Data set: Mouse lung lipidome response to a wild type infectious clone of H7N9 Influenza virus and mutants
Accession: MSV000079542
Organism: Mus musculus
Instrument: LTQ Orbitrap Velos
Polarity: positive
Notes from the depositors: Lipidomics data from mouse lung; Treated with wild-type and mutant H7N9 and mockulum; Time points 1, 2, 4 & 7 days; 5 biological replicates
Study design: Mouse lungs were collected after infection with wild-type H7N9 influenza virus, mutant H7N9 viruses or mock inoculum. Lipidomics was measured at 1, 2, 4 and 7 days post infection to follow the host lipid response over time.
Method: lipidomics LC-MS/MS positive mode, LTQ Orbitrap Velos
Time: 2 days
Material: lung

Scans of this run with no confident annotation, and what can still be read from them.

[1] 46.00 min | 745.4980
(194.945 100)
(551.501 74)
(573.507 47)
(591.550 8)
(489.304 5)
Tentative composition C38H75NaO10P+.
Peak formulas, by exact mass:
  573.507: C34H69O6+

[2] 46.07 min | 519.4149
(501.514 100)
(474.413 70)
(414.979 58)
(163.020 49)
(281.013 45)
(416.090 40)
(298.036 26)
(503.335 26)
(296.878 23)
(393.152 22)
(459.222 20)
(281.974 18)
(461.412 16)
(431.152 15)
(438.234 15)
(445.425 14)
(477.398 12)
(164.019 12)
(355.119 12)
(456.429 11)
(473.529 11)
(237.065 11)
Tentative composition C31H55N2O4+. Another ion of the same compound would help confirm this. Much of the strong signal is not assigned to this ion.

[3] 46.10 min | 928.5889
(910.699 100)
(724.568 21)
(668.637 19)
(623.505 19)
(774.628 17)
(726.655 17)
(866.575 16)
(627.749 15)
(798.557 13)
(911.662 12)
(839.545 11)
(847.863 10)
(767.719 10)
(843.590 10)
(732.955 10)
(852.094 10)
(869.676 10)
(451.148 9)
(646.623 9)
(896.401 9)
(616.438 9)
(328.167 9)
Tentative composition C49H87NO13P+.

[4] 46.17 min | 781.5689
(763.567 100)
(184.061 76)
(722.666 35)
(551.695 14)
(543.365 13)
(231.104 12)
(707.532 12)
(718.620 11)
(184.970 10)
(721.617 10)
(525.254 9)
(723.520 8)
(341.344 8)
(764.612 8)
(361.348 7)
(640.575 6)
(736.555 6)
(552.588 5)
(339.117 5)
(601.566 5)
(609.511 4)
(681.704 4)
Tentative composition C40H82N2O10P+. A better scan would help confirm this.

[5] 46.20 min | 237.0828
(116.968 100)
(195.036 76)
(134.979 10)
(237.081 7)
Probably not a sample metabolite as such: calcium adduct ion, CaC8H21O3S+. Estimated probability 0.93.

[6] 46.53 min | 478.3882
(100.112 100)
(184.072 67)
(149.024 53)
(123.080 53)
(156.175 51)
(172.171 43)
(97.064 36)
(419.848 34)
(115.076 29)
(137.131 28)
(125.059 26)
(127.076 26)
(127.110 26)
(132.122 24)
Small ions: 156.175 C10H22N+, 127.076 C7H11O2+, 100.112 C6H14N+. No confident formula. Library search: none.

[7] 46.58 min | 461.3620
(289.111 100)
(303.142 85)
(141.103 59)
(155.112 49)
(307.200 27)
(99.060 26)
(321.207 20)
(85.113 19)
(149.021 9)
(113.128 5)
Tentative composition C29H49O4+. Another ion of the same compound would help confirm this. Much of the strong signal is not assigned to this ion.

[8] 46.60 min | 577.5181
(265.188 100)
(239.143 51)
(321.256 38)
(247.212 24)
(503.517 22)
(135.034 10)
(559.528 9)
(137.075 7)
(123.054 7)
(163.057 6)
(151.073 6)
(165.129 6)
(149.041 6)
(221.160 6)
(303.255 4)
Ion formula C37H69O4+; adduct and structure open. A better scan would help confirm this.

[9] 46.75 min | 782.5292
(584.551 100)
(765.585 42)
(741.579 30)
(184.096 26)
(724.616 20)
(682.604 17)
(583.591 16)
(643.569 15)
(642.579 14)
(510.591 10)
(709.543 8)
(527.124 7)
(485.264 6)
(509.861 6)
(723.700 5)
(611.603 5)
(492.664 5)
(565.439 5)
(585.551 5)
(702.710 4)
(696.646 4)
Tentative composition C43H77NO9P+. A better scan would help confirm this.

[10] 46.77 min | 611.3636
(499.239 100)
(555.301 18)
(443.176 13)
Tentative composition C40H52O3P+. Likely class: Benzene and substituted derivatives. Estimated probability 0.66.
Peak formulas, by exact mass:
  555.301: C36H44O3P+ (loss of C4H8)
  499.239: C32H36O3P+
  443.176: C28H28O3P+
Chance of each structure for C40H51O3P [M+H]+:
  CC(C)(C)c1ccc(OP(Oc2ccc(-c3ccccc3)cc2)Oc2ccc(C(C)(C)C)cc2C(C)(C)C)c(C(C)(C)C)c1 (in silico) (0.10)
  not listed (0.90)

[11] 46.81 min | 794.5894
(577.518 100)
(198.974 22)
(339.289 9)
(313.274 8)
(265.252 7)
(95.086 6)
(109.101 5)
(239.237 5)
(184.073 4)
Tentative composition C42H85NO10P+.
Peak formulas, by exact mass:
  577.518: C37H69O4+
  339.289: C21H39O3+
  313.274: C19H37O3+
  265.252: C18H33O+
  239.237: C16H31O+
  184.073: C5H15NO4P+
  109.101: C8H13+
  95.086: C7H11+

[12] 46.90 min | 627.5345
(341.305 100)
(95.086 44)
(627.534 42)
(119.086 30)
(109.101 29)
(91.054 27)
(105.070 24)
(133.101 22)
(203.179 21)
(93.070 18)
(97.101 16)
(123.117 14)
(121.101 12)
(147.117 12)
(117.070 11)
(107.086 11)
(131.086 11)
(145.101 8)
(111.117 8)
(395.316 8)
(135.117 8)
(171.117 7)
Tentative composition C41H71O4+.
Peak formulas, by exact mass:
  627.534: C41H71O4+ precursor
  395.316: C24H43O4+
  341.305: C21H41O3+
  203.179: C15H23+
  171.117: C13H15+
  147.117: C11H15+
  145.101: C11H13+
  135.117: C10H15+
  133.101: C10H13+
  131.086: C10H11+
  123.117: C9H15+
  121.101: C9H13+
  119.086: C9H11+
  117.070: C9H9+
  111.117: C8H15+
  109.101: C8H13+
  107.086: C8H11+
  105.070: C8H9+
  97.101: C7H13+
  95.086: C7H11+
  93.070: C7H9+
  91.054: C7H7+

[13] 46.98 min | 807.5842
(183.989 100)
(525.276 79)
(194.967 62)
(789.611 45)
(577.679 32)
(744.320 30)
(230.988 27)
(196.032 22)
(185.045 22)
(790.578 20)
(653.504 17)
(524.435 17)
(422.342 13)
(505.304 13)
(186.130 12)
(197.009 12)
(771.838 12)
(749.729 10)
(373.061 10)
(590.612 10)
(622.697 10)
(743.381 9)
Tentative composition C42H84N2O10P+. A better scan would help confirm this.

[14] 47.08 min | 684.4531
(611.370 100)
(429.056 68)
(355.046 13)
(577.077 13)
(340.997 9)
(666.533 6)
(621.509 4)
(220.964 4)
Reads as siloxane background ion. A better scan would help confirm this. Estimated probability 0.93.

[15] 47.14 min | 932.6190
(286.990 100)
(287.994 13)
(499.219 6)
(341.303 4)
A weak lead: PI 40:4, C49H87O13P, [M+NH4]+. A better scan would help confirm this. Estimated probability 0.68.

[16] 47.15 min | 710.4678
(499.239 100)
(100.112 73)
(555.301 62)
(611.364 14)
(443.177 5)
Candidate ion formulas, none certain: C35H68NO13+ (96% of fragment height). If C35H68NO13+: assigned ions: 611.364 C29H55O13+, 555.301 C25H47O13+, 499.239 C21H39O13+, 443.177 C17H31O13+. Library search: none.

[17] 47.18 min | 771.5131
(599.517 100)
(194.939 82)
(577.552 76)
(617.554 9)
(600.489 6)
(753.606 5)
Tentative composition C42H76O10P+. A better scan would help confirm this.

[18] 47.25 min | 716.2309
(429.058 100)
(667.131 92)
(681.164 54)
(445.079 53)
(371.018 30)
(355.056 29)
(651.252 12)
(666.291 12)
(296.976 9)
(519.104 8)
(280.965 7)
Reads as siloxane background ion. A better scan would help confirm this. Estimated probability 0.87.

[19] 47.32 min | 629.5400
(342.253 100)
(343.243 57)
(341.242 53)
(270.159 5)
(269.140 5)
Tentative composition C41H71O4+. What was isolated is the M+2 isotope of that ion.

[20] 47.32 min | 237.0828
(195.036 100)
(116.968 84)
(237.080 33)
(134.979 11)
Probably not a sample metabolite as such: calcium adduct ion, CaC8H21O3S+. Estimated probability 0.93.

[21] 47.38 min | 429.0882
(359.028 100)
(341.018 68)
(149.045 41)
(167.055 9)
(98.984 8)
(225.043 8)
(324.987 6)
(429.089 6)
Reads as siloxane background ion. Estimated probability 0.95.

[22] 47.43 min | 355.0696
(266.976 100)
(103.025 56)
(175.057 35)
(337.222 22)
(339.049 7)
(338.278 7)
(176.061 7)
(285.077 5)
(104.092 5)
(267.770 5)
Reads as siloxane background ion. A better scan would help confirm this. Estimated probability 0.93.
